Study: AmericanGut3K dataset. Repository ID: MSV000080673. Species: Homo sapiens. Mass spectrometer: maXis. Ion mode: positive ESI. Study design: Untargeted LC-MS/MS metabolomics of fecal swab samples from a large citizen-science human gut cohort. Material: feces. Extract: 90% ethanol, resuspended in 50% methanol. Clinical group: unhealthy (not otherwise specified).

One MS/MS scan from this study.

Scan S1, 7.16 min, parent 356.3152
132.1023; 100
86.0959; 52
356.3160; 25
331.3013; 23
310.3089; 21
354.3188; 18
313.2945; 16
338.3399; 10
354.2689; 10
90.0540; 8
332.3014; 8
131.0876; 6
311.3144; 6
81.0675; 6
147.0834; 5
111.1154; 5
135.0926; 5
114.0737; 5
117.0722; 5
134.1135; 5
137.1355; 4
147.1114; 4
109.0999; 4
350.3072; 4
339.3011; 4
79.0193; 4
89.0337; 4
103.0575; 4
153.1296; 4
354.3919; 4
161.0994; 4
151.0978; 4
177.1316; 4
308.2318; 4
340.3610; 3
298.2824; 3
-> The ion is C21H42NO3+. This scan alone may not settle the call. Confidence 0.97.
Peak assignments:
86.0959: C5H12N+
90.0540: C3H8NO2+
132.1023: C6H14NO2+
310.3089: C20H40NO+
356.3160: precursor
Candidates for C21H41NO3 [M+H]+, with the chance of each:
0.06 3-methyl-2-(pentadecanoylamino)pentanoic acid, CCCCCCCCCCCCCCC(=O)NC(C(=O)O)C(C)CC
0.94 other
